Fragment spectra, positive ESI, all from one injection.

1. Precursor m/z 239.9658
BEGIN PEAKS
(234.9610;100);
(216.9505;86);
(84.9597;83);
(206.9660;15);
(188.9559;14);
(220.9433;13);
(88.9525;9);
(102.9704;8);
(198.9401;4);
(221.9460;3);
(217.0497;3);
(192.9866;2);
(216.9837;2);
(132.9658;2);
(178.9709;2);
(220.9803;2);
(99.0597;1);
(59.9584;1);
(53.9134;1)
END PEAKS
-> Likely inorganic or metal-containing ion. Observed at 0.5 min.

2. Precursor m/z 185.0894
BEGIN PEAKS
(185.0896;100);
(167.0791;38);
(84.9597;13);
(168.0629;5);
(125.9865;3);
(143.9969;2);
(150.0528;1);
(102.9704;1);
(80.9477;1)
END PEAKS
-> [M+Na]+ of C6H14N2O3; best candidate, uncertain: 5-hydroxylysine, NCC(O)CCC(N)C(=O)O. Observed at 0.6 min.
Annotated peaks: 185.0896 = precursor; 168.0629 = C6H11NNaO3+ (loss of NH3); 167.0791 = C6H12N2NaO2+ (loss of H2O)
Chance of each structure for C6H14N2O3 [M+Na]+: 5-hydroxylysine, NCC(O)CCC(N)C(=O)O, p=0.55; not listed, p=0.45

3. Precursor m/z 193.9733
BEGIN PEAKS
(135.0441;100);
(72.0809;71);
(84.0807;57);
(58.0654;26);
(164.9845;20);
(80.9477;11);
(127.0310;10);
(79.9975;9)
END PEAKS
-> Not annotated. Observed at 0.6 min.

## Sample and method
Organism: Canis lupus
Acquired on: Q Exactive
Extract: 50% methanol
Method: LC-MS/MS, Q Exactive, DDA
Material: feces
Study: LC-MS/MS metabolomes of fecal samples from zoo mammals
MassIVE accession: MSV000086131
